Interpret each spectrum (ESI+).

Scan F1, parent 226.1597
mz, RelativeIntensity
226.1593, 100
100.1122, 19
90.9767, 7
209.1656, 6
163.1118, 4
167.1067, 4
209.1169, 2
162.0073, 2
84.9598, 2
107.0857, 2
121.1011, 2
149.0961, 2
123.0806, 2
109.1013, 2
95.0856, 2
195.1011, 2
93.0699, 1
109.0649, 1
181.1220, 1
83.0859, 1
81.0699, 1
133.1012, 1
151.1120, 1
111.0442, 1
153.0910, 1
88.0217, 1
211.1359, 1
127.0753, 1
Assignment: Fragments with one fitting formula: 133.1012 C10H13+, 121.1011 C9H13+, 107.0857 C8H11+, 95.0856 C7H11+, 93.0699 C7H9+, 81.0699 C6H9+. Formula: undetermined. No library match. Retention 6.4 min.

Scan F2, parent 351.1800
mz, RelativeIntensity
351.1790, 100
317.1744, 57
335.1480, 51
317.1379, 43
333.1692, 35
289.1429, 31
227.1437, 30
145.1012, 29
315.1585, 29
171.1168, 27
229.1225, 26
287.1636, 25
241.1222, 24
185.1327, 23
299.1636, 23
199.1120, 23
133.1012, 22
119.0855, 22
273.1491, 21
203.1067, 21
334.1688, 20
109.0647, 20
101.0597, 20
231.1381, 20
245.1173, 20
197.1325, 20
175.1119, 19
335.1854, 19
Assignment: Ion C19H27O6+, likely [M+H]+ of C19H26O6; structure open. Retention 6.3 min.
Assigned peaks: 351.1790: C19H27O6+ (precursor); 335.1480: C18H23O6+; 333.1692: C19H25O5+; 317.1379: C18H21O5+; 315.1585: C19H23O4+; 289.1429: C17H21O4+; 287.1636: C18H23O3+; 273.1491: C17H21O3+; 245.1173: C15H17O3+; 241.1222: C16H17O2+; 231.1381: C15H19O2+; 229.1225: C15H17O2+; 227.1437: C16H19O+; 203.1067: C13H15O2+; 199.1120: C14H15O+; 197.1325: C15H17+; 185.1327: C14H17+; 175.1119: C12H15O+; 171.1168: C13H15+; 145.1012: C11H13+; 133.1012: C10H13+; 119.0855: C9H11+; 109.0647: C7H9O+; 101.0597: C5H9O2+

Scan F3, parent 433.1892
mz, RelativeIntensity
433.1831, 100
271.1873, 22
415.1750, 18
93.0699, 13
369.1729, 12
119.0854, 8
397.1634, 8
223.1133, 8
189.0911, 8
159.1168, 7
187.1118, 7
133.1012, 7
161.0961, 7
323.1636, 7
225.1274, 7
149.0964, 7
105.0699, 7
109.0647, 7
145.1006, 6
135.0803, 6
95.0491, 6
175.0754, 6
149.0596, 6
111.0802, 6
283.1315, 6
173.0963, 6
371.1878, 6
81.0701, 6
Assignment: Precursor loses CH2O2 + H2O to 369.1729. Fragments with one fitting formula: 159.1168 C12H15+, 145.1006 C11H13+, 133.1012 C10H13+, 119.0854 C9H11+, 105.0699 C8H9+, 93.0699 C7H9+, 81.0701 C6H9+. Formula: undetermined. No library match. Retention 6.2 min.

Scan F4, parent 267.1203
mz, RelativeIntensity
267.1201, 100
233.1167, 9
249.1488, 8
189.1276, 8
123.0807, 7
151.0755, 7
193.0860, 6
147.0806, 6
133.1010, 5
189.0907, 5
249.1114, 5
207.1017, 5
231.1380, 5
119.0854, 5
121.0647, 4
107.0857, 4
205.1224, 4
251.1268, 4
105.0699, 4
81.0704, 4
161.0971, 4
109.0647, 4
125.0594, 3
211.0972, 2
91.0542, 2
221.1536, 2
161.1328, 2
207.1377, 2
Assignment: Ion C12H20NaO5+, likely [M+Na]+ of C12H20O5; structure open. This scan alone may not settle the call. Retention 6.3 min.
Assigned peaks: 267.1201: C12H20NaO5+ (precursor); 249.1114: C12H18NaO4+; 211.0972: C11H15O4+; 207.1017: C12H15O3+; 193.0860: C11H13O3+; 189.0907: C12H13O2+; 161.0971: C11H13O+; 151.0755: C9H11O2+; 147.0806: C10H11O+; 133.1010: C10H13+; 125.0594: C7H9O2+; 123.0807: C8H11O+; 121.0647: C8H9O+; 119.0854: C9H11+; 109.0647: C7H9O+; 107.0857: C8H11+; 105.0699: C8H9+; 91.0542: C7H7+; 81.0704: C6H9+

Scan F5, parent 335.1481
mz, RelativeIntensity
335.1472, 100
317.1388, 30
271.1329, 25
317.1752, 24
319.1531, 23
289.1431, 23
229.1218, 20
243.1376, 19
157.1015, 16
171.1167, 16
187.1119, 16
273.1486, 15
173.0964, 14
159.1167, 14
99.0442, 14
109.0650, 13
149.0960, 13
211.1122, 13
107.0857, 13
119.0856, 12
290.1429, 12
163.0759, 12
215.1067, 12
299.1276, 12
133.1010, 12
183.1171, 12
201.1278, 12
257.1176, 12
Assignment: Ion C18H23O6+, likely [M+H]+ of C18H22O6; structure open. Retention 6.2 min.
Assigned peaks: 335.1472: C18H23O6+ (precursor); 317.1388: C18H21O5+; 299.1276: C18H19O4+; 289.1431: C17H21O4+; 273.1486: C17H21O3+; 271.1329: C17H19O3+; 257.1176: C16H17O3+; 243.1376: C16H19O2+; 229.1218: C15H17O2+; 215.1067: C14H15O2+; 211.1122: C15H15O+; 201.1278: C14H17O+; 187.1119: C13H15O+; 183.1171: C14H15+; 173.0964: C12H13O+; 171.1167: C13H15+; 163.0759: C10H11O2+; 159.1167: C12H15+; 157.1015: C12H13+; 149.0960: C10H13O+; 133.1010: C10H13+; 119.0856: C9H11+; 109.0650: C7H9O+; 107.0857: C8H11+; 99.0442: C5H7O2+

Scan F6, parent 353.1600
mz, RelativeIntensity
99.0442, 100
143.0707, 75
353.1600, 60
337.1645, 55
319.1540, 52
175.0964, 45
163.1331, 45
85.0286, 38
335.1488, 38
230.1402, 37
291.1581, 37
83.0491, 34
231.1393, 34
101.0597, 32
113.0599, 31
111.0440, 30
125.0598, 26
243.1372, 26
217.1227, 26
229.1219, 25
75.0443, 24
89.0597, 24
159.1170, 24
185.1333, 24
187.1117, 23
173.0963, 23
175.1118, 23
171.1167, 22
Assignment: Best ion formula, uncertain: C18H25O7+. This scan alone may not settle the call. Retention 6.1 min.
Assigned peaks: 353.1600: C18H25O7+ (precursor); 335.1488: C18H23O6+; 291.1581: C17H23O4+; 243.1372: C16H19O2+; 231.1393: C15H19O2+; 229.1219: C15H17O2+; 217.1227: C14H17O2+; 187.1117: C13H15O+; 185.1333: C14H17+; 175.1118: C12H15O+; 175.0964: C8H15O4+; 173.0963: C12H13O+; 171.1167: C13H15+; 163.1331: C8H19O3+; 159.1170: C12H15+; 143.0707: C7H11O3+; 125.0598: C7H9O2+; 113.0599: C6H9O2+; 111.0440: C6H7O2+; 101.0597: C5H9O2+; 99.0442: C5H7O2+; 89.0597: C4H9O2+; 85.0286: C4H5O2+; 83.0491: C5H7O+; 75.0443: C3H7O2+

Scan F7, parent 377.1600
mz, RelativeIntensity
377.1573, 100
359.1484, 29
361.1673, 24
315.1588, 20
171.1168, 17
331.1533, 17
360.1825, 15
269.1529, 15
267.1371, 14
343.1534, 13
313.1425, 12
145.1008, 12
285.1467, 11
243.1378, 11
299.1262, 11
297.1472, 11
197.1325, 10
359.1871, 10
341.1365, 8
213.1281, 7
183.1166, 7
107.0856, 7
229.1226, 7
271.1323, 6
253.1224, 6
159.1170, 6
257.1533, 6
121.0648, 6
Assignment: Likely metal adduct ion. Retention 6.4 min.

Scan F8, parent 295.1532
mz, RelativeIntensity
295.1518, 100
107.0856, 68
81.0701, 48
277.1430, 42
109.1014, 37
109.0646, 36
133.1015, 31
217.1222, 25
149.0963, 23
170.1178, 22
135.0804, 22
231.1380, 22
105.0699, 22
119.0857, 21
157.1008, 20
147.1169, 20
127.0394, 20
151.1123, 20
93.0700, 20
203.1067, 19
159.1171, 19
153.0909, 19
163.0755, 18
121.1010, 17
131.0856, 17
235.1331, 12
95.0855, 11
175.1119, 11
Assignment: Ion C16H23O5+, likely [M+H]+ of C16H22O5; structure open. Retention 6.3 min.
Structure candidates for C16H22O5 [M+H]+, most likely first: CC1=C(C=O)OC2OC3(C)CCC4C(C)CCC1C24OO3, p=15%; something else, p=85%
Assigned peaks: 295.1518: C16H23O5+ (precursor); 277.1430: C16H21O4+; 235.1331: C14H19O3+; 231.1380: C15H19O2+; 217.1222: C14H17O2+; 203.1067: C13H15O2+; 175.1119: C12H15O+; 163.0755: C10H11O2+; 159.1171: C12H15+; 157.1008: C12H13+; 153.0909: C9H13O2+; 151.1123: C10H15O+; 149.0963: C10H13O+; 147.1169: C11H15+; 135.0804: C9H11O+; 133.1015: C10H13+; 131.0856: C10H11+; 127.0394: C6H7O3+; 121.1010: C9H13+; 119.0857: C9H11+; 109.1014: C8H13+; 109.0646: C7H9O+; 107.0856: C8H11+; 105.0699: C8H9+; 95.0855: C7H11+; 93.0700: C7H9+; 81.0701: C6H9+

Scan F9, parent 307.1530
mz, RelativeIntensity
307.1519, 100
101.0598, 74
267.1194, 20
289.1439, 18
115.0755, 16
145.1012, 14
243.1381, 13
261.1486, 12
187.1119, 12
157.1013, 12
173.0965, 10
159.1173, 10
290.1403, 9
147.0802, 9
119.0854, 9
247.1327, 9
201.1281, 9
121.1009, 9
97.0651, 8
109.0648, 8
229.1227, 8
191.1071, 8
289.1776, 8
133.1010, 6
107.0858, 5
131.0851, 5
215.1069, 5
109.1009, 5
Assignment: Best ion formula, uncertain: C15H24NaO5+. Retention 6.3 min.
Assigned peaks: 307.1519: C15H24NaO5+ (precursor); 267.1194: C12H20NaO5+; 247.1327: C15H19O3+; 229.1227: C15H17O2+; 215.1069: C14H15O2+; 201.1281: C14H17O+; 191.1071: C12H15O2+; 187.1119: C13H15O+; 173.0965: C12H13O+; 159.1173: C12H15+; 157.1013: C12H13+; 147.0802: C10H11O+; 145.1012: C11H13+; 133.1010: C10H13+; 131.0851: C10H11+; 121.1009: C9H13+; 119.0854: C9H11+; 115.0755: C6H11O2+; 109.1009: C8H13+; 109.0648: C7H9O+; 107.0858: C8H11+; 101.0598: C5H9O2+; 97.0651: C6H9O+

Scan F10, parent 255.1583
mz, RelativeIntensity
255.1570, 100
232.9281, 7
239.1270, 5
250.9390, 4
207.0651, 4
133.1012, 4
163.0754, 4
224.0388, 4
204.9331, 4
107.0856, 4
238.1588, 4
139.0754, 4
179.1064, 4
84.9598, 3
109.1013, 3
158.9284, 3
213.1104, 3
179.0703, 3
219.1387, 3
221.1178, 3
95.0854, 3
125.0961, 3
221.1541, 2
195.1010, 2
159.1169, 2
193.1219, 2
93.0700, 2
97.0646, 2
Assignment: Precursor loses 2 H2O to 219.1387, C6H10O4 to 109.1013. Fragments with one fitting formula: 133.1012 C10H13+, 109.1013 C8H13+, 107.0856 C8H11+, 95.0854 C7H11+, 93.0700 C7H9+. Formula: undetermined. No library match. Retention 6.1 min.

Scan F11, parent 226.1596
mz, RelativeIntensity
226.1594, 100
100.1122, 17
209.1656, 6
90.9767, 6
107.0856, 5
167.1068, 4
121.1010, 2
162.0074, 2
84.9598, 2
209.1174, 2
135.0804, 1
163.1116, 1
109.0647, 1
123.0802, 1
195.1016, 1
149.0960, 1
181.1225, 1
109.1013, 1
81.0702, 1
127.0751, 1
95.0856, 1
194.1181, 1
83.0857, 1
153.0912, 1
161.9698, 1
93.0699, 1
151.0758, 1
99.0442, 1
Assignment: Fragments with one fitting formula: 121.1010 C9H13+, 107.0856 C8H11+, 95.0856 C7H11+, 93.0699 C7H9+, 81.0702 C6H9+. Formula: undetermined. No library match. Retention 6.3 min.

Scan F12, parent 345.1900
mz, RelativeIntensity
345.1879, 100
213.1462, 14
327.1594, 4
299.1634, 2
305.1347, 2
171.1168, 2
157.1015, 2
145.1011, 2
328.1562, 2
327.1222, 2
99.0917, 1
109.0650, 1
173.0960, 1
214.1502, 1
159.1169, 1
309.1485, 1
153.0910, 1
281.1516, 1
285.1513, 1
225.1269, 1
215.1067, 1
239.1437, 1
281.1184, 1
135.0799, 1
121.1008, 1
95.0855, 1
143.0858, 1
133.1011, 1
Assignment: Fragments with one fitting formula: 171.1168 C13H15+, 159.1169 C12H15+, 157.1015 C12H13+, 145.1011 C11H13+, 143.0858 C11H11+, 133.1011 C10H13+, 121.1008 C9H13+, 99.0917 C5H11N2+, 95.0855 C7H11+. Formula: undetermined. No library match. Retention 6.1 min.

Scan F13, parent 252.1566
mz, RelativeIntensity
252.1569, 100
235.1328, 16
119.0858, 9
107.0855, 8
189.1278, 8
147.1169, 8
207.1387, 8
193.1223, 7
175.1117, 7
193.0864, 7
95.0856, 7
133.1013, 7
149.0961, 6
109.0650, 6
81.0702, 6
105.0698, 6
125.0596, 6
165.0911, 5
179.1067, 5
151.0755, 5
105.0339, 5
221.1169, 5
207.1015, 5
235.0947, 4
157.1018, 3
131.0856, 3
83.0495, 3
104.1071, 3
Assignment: Best ion formula, uncertain: C12H23NNaO3+. Another ion of the same compound would help confirm this. Retention 6.3 min.
Assigned peaks: 252.1569: C12H23NNaO3+ (precursor); 193.1223: C12H17O2+; 179.1067: C11H15O2+; 175.1117: C12H15O+; 165.0911: C10H13O2+; 157.1018: C12H13+; 151.0755: C9H11O2+; 149.0961: C10H13O+; 147.1169: C11H15+; 133.1013: C10H13+; 131.0856: C10H11+; 125.0596: C7H9O2+; 119.0858: C9H11+; 109.0650: C7H9O+; 107.0855: C8H11+; 105.0698: C8H9+; 105.0339: C7H5O+; 104.1071: C5H14NO+; 95.0856: C7H11+; 83.0495: C5H7O+; 81.0702: C6H9+

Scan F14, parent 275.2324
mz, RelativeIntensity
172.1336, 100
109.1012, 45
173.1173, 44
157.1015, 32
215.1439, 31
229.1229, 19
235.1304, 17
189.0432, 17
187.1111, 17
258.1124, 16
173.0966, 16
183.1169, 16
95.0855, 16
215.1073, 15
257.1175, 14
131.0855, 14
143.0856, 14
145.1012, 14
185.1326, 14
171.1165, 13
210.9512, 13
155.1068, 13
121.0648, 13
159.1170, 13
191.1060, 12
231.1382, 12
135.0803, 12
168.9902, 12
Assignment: Formula: undetermined. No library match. Retention 6.3 min.

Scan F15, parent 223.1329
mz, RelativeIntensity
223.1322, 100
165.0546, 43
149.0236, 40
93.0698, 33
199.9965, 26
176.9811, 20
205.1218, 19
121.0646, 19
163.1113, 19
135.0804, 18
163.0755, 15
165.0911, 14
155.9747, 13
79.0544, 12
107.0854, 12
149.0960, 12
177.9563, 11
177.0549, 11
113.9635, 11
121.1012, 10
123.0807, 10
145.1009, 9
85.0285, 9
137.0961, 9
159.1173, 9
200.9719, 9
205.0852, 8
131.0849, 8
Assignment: Ion C13H19O3+, likely [M+H]+ of C13H18O3; structure open. Retention 6.2 min.
Assigned peaks: 223.1322: C13H19O3+ (precursor); 205.1218: C13H17O2+; 165.0911: C10H13O2+; 165.0546: C9H9O3+; 163.1113: C11H15O+; 163.0755: C10H11O2+; 159.1173: C12H15+; 149.0960: C10H13O+; 145.1009: C11H13+; 137.0961: C9H13O+; 135.0804: C9H11O+; 131.0849: C10H11+; 123.0807: C8H11O+; 121.1012: C9H13+; 121.0646: C8H9O+; 107.0854: C8H11+; 93.0698: C7H9+; 85.0285: C4H5O2+; 79.0544: C6H7+

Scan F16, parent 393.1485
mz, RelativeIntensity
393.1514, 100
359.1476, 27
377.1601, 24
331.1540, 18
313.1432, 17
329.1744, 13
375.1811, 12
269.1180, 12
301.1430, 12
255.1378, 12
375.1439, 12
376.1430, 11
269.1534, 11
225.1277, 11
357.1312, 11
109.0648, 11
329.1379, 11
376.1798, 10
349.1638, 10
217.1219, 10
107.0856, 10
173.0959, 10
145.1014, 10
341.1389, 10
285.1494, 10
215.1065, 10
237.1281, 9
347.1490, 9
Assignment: Likely metal adduct ion. Retention 6.1 min.

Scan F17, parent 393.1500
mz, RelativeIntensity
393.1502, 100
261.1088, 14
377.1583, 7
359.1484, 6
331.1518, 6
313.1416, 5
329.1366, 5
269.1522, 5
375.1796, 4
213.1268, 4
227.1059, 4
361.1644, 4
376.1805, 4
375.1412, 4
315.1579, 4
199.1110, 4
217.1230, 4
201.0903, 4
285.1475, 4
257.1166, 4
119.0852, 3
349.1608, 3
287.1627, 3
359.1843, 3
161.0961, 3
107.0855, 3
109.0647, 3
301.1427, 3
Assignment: Precursor loses H2O to 375.1412, CO2 to 349.1608, C5H8O4 to 261.1088. Fragments with one fitting formula: 119.0852 C9H11+, 107.0855 C8H11+. Tentative formulas, best first: C18H26NaO8+, score 0.26. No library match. Retention 6.4 min.

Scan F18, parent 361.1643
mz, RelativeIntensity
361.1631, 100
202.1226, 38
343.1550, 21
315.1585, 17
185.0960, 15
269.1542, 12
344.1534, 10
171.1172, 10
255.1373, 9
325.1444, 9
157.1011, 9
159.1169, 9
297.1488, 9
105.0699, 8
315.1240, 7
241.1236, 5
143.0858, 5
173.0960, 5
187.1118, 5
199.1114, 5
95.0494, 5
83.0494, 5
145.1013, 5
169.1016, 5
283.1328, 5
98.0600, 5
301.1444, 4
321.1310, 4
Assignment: Ion C20H25O6+, likely [M+H]+ of C20H24O6; structure open. Retention 6.1 min.
Assigned peaks: 361.1631: C20H25O6+ (precursor); 343.1550: C20H23O5+; 325.1444: C20H21O4+; 315.1585: C19H23O4+; 315.1240: C18H19O5+; 301.1444: C18H21O4+; 297.1488: C19H21O3+; 283.1328: C18H19O3+; 269.1542: C18H21O2+; 255.1373: C17H19O2+; 241.1236: C16H17O2+; 199.1114: C14H15O+; 187.1118: C13H15O+; 185.0960: C13H13O+; 173.0960: C12H13O+; 171.1172: C13H15+; 169.1016: C13H13+; 159.1169: C12H15+; 157.1011: C12H13+; 145.1013: C11H13+; 143.0858: C11H11+; 105.0699: C8H9+; 95.0494: C6H7O+; 83.0494: C5H7O+

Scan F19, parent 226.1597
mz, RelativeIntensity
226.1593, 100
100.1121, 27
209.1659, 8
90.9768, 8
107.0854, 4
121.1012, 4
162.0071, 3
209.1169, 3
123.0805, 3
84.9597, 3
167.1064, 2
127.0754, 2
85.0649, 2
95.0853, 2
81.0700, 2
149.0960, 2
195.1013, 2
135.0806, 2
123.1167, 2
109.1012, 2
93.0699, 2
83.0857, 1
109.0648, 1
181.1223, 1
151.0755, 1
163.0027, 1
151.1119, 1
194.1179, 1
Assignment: Fragments with one fitting formula: 121.1012 C9H13+, 107.0854 C8H11+, 95.0853 C7H11+, 93.0699 C7H9+, 81.0700 C6H9+. Tentative formulas, best first: C16H20N+, score 0.11. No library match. Retention 6.2 min.

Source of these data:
Source given for the study: environmental samples
MS platform: Q Exactive
Study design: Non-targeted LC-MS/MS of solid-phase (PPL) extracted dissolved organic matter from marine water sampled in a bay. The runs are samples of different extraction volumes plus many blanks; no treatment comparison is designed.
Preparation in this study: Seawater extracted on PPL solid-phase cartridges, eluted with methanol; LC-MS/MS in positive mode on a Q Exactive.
Extract: PPL solid-phase extraction
Material: seawater dissolved organic matter
Method: positive mode
Project: Marine DOM Hawaii K-Bay Survey
